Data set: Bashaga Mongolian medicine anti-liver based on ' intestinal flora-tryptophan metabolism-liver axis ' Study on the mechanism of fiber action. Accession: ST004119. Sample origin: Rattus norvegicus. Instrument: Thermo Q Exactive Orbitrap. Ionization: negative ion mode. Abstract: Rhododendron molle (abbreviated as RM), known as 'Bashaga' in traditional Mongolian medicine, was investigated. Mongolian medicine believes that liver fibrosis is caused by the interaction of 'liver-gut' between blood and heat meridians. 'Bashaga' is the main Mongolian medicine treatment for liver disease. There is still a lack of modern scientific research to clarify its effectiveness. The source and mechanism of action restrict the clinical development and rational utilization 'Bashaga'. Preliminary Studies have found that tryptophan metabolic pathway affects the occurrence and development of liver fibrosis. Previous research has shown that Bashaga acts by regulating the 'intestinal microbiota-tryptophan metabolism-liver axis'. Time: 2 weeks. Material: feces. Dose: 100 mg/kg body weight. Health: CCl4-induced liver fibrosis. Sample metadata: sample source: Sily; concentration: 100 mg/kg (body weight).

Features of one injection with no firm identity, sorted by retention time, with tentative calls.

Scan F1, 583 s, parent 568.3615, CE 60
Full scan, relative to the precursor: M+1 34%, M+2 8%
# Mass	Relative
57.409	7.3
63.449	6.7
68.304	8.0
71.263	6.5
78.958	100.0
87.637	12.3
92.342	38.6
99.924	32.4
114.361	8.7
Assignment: Ion formula probably C27H55NO9P-. Some main peaks are unassigned, so the spectrum may be mixed.

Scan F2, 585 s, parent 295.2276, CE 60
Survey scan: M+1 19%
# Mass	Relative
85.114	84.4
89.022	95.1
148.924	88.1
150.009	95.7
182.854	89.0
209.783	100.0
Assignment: Ion formula probably C18H31O3-. Some main peaks are unassigned, so the spectrum may be mixed.

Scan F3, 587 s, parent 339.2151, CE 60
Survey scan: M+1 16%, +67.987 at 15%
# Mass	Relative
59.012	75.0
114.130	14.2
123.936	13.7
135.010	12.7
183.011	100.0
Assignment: Ion formula probably C17H32NaO5-. This ion alone may not settle the call. Some main peaks are unassigned, so the spectrum may be mixed.

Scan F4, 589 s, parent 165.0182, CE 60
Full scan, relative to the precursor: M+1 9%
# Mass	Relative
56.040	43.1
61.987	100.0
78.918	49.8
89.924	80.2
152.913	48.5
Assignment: Reads as inorganic or metal-containing ion. Estimated probability 0.65.

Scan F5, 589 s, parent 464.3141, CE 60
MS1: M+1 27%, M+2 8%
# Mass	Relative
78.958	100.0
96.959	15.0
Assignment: Ion formula probably C23H47NO6P-. A better scan would help confirm this. Some main peaks are unassigned, so the spectrum may be mixed.

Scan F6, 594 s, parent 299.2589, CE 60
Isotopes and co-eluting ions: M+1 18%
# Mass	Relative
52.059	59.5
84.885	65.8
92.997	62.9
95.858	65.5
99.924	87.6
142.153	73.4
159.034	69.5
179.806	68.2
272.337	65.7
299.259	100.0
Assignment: Ion formula probably C18H35O3-. Some main peaks are unassigned, so the spectrum may be mixed.

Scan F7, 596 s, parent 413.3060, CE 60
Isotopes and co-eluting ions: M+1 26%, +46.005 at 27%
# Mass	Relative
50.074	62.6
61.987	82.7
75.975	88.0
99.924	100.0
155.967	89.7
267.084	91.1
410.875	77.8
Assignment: Ion formula probably C27H41O3-. Some main peaks are unassigned, so the spectrum may be mixed.

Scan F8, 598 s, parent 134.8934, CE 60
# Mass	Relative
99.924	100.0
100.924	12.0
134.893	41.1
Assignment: Reads as inorganic or metal-containing ion. A better scan would help confirm this. Estimated probability 0.78.

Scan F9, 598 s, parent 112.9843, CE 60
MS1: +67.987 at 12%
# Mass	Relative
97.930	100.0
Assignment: Reads as inorganic or metal-containing ion. Estimated probability 0.65.

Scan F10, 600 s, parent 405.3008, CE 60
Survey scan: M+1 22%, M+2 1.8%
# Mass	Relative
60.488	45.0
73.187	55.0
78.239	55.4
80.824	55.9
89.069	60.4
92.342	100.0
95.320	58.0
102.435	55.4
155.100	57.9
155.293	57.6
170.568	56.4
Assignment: Ion formula probably C25H41O4-. A better scan would help confirm this. Some main peaks are unassigned, so the spectrum may be mixed.

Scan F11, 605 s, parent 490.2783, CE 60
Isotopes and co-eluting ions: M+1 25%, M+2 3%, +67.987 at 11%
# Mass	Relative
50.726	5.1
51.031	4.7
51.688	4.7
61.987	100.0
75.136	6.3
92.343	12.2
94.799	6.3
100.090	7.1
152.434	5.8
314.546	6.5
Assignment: Ion formula probably C25H41NNaO7-. This ion alone may not settle the call.

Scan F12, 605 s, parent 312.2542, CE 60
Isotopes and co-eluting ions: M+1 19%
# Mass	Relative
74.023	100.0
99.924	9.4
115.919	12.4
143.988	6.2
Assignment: Ion formula probably C18H34NO3-. Some main peaks are unassigned, so the spectrum may be mixed.

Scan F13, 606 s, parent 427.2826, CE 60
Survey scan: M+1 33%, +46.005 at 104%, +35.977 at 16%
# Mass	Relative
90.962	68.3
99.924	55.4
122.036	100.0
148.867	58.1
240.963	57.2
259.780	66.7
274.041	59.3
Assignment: Ion formula probably C25H40NaO4-. This ion alone may not settle the call. Some main peaks are unassigned, so the spectrum may be mixed.

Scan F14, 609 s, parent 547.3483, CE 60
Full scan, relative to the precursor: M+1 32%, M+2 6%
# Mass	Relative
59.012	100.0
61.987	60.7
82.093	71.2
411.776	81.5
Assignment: Ion formula probably C28H51O10-. A better scan would help confirm this. Some main peaks are unassigned, so the spectrum may be mixed.

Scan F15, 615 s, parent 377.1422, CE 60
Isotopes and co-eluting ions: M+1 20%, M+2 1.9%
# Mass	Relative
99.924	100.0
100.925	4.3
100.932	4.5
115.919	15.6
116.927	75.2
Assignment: Probably not a sample metabolite as such: iron adduct ion, FeC16H32NO3Cl-. Estimated probability 0.59.

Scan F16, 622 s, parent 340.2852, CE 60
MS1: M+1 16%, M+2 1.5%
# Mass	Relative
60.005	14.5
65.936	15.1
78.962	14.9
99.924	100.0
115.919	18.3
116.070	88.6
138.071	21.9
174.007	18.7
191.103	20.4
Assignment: Ion formula probably C20H38NO3-. A better scan would help confirm this. Some main peaks are unassigned, so the spectrum may be mixed.

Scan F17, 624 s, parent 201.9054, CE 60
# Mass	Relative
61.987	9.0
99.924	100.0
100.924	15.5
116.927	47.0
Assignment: Reads as inorganic or metal-containing ion. Estimated probability 0.80.

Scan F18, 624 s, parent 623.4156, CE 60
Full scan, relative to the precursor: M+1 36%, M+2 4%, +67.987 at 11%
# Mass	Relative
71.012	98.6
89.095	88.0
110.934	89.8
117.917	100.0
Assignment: Ion formula probably C35H59O9-. Some main peaks are unassigned, so the spectrum may be mixed.

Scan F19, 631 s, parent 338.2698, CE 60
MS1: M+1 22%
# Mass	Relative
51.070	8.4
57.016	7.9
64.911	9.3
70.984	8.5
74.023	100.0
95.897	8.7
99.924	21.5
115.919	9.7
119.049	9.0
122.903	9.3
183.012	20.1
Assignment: Ion formula probably C20H36NO3-. Some main peaks are unassigned, so the spectrum may be mixed.
